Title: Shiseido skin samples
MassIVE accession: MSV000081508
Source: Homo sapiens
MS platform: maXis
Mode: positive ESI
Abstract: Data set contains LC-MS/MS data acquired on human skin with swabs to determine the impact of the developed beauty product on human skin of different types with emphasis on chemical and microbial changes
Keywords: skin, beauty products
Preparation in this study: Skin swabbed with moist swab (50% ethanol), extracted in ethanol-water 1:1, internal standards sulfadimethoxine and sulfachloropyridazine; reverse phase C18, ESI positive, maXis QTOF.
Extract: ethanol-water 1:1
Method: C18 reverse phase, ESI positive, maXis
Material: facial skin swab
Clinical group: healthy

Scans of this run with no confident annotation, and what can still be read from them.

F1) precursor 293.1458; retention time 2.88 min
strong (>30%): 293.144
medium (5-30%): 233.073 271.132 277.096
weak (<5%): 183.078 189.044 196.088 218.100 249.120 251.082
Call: Likely calcium adduct ion: CaC15H25O3+.

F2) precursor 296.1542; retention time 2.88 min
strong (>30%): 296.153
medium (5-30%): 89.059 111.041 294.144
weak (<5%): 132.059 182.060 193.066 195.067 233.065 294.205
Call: Fragments with one fitting formula: 89.059 C4H9O2+. Possible markers: 89.059 (polyethylene glycol unit).

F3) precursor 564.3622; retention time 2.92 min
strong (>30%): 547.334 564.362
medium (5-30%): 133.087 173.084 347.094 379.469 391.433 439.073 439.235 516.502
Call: The ion is C24H54NO13+. A better scan would help confirm this.

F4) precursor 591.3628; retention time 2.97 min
strong (>30%): 133.086 [C6H13O3+] 177.112 [C8H17O4+] 591.359 [C26H55O14+ (precursor)]
medium (5-30%): 89.060 [C4H9O2+] 175.099 219.127 221.139 [C10H21O5+] 222.143 353.216 [C16H33O8+]
weak (<5%): 309.188
Call: Likely HO-PEG13-OH, OCCOCCOCCOCCOCCOCCOCCOCCOCCOCCOCCOCCOCCO (C26H54O14, [M+H]+).
Chance of each structure for C26H54O14 [M+H]+: HO-PEG13-OH, OCCOCCOCCOCCOCCOCCOCCOCCOCCOCCOCCOCCOCCO, p=0.88; not listed, p=0.12

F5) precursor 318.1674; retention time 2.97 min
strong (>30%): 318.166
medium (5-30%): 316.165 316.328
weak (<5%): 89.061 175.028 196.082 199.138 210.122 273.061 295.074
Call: Tentative composition C16H25NNaO4+. Another ion of the same compound would help confirm this.

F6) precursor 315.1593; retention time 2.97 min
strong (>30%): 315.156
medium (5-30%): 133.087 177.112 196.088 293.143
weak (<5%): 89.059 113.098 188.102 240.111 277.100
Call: Tentative composition C19H23O4+.

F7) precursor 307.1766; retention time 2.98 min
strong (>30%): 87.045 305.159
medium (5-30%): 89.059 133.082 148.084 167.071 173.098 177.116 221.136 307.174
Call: Fragments with one fitting formula: 89.059 C4H9O2+, 87.045 C4H7O2+. Possible markers: 89.059 (polyethylene glycol unit). Formula candidates: C15H23N4O3+ (54% of fragment height); C14H27O7+ (44% of fragment height).

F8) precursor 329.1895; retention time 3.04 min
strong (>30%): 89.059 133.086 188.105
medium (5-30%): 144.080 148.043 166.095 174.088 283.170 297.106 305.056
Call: Tentative composition C19H25N2O3+. A better scan would help confirm this.

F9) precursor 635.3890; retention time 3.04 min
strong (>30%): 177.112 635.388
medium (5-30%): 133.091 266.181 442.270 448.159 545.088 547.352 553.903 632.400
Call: Likely HO-PEG14-OH, OCCOCCOCCOCCOCCOCCOCCOCCOCCOCCOCCOCCOCCOCCO (C28H58O15, [M+H]+).

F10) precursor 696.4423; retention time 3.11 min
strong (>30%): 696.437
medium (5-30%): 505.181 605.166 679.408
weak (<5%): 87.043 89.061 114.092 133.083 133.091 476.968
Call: Tentative composition C30H66NO16+. A better scan would help confirm this.

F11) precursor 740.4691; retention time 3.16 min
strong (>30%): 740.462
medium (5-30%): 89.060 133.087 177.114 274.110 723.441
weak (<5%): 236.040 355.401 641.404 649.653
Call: Tentative composition C32H70NO17+. A better scan would help confirm this.

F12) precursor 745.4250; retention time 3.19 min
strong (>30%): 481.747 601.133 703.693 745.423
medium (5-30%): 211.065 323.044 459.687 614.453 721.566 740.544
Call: Tentative composition C32H66NaO17+. Another ion of the same compound would help confirm this. Some main peaks are unassigned, so the spectrum may be mixed.

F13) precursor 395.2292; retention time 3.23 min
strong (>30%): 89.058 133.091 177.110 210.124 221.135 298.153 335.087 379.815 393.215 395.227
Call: Fragments with one fitting formula: 89.058 C4H9O2+. Possible markers: 89.058 (polyethylene glycol unit).

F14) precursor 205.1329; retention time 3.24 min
strong (>30%): 205.131 [C10H18N2NaO+ (precursor)]
medium (5-30%): 178.121 [C9H17NNaO+ (HCN lost)]
weak (<5%): 145.972 170.012 179.122 188.966 190.977 195.049 196.130
Call: The ion is C10H18N2NaO+. A better scan would help confirm this.

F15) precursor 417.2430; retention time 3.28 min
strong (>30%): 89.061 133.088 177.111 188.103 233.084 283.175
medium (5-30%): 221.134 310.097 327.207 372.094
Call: Fragments with one fitting formula: 89.061 C4H9O2+. Possible markers: 89.061 (polyethylene glycol unit).

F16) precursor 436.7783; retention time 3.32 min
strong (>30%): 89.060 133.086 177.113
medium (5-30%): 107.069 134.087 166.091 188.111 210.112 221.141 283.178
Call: Fragments with one fitting formula: 107.069 C4H11O3+, 89.060 C4H9O2+. Possible markers: 89.060 (polyethylene glycol unit).

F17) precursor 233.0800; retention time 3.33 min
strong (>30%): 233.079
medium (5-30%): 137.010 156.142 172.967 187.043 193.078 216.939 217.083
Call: Tentative composition C11H14NaO4+. Another ion of the same compound would help confirm this.

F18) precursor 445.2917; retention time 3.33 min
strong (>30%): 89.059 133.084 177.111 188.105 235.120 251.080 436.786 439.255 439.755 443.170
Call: Fragments with one fitting formula: 89.059 C4H9O2+. Possible markers: 89.059 (polyethylene glycol unit).

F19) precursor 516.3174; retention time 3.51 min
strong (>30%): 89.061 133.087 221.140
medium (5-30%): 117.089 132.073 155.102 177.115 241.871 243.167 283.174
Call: Fragments with one fitting formula: 89.061 C4H9O2+. Possible markers: 89.061 (polyethylene glycol unit).

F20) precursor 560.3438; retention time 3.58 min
strong (>30%): 89.060 133.085 177.111
medium (5-30%): 134.092 [C4H12N3O2+] 221.137 265.165 283.182 [C18H23N2O+] 284.176 [C17H22N3O+] 287.176 [C17H23N2O2+] 560.346 [C34H46N3O4+ (precursor)]
Call: [2M+NH4]+ of C17H21NO2; best candidate, uncertain: Diphenhydramine-N-oxide, C[N+](C)([O-])CCOC(c1ccccc1)c1ccccc1. Another ion of the same compound would help confirm this.

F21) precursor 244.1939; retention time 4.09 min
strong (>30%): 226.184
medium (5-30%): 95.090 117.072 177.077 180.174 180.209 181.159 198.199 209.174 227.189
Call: The ion is C13H26NO3+. A better scan would help confirm this.

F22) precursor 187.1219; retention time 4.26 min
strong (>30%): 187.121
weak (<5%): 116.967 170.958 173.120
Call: The ion is C10H16N2Na+. Another ion of the same compound would help confirm this.

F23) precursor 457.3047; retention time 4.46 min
strong (>30%): 89.061 [C4H9O2+] 103.077 [C5H11O2+] 117.091 [C6H13O2+] 133.086 [C6H13O3+] 147.102 [C7H15O3+] 177.117 455.264
medium (5-30%): 191.126 [C9H19O4+] 295.229 [C18H31O3+] 303.369
Call: Tentative composition C21H45O10+. A better scan would help confirm this.
Chance of each structure for C21H44O10 [M+H]+: CCOCCOCCOCCOCCOCCOCCOCCOCCOCCOC, p=0.24; not listed, p=0.76

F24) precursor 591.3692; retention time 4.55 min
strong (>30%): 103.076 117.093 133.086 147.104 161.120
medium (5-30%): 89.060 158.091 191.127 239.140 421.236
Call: Fragments with one fitting formula: 117.093 C6H13O2+, 89.060 C4H9O2+.

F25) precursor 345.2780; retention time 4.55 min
strong (>30%): 226.215 [C14H28NO+] 345.277 [C18H37N2O4+ (precursor)]
medium (5-30%): 227.217
weak (<5%): 99.092 133.087 177.006 235.160 287.902 289.145 342.935
Call: Tentative composition C18H37N2O4+. A better scan would help confirm this.
Chance of each structure for C18H36N2O4 [M+H]+: CCCCCCCCCCCC(=O)NCCN(CCO)CC(=O)O, p=0.30; N-[2-[2-(2-amino-2-oxoethoxy)ethoxy]ethyl]dodecanamide, CCCCCCCCCCCC(=O)NCCOCCOCC(N)=O, p=0.03; not listed, p=0.67

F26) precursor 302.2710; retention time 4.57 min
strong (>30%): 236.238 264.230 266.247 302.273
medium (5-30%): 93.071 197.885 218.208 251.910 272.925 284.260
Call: Tentative composition C17H36NO3+. A better scan would help confirm this.

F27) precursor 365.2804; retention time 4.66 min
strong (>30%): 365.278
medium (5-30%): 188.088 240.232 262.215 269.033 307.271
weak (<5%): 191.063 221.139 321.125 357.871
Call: Tentative composition C19H38N2NaO3+. A better scan would help confirm this.

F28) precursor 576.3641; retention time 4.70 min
strong (>30%): 103.075 [C5H11O2+] 117.092 [C6H13O2+] 147.102 [C7H15O3+] 161.118 [C8H17O3+]
medium (5-30%): 89.060 [C4H9O2+] 133.087 [C6H13O3+] 148.106 177.112 [C8H17O4+] 191.130 235.156 [C11H23O5+]
Call: C25H54NO13+; most likely C25H50O13 as [M+NH4]+. No structure assigned.
Chance of each structure: COCCOCCOCCOCCOCCOCCOCCOCCOCCOCCOCCOC(C)=O as [M+NH4]+, p=0.24; COCCOCCOCCOCCOCCOCCOCCOCCOCCOCCOCCC(=O)OC as [M+NH4]+, p=0.13; COCCOCCOCCOCCOCCOCCOCCOCCOCCOCCOCCOCCON as [M+H]+, p=0.11; COCCOCCOCCOCCOCCOCCOCCOCCOCCOCCOCCOCC=O as [M+NH4]+, p=0.10; not listed, p=0.42

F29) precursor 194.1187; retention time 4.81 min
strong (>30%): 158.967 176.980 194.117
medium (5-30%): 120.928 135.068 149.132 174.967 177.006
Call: Reads as inorganic or metal-containing ion.

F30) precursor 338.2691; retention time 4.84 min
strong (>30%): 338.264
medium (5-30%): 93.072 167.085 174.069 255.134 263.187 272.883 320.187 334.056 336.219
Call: Tentative composition C18H37NNaO3+. Another ion of the same compound would help confirm this.
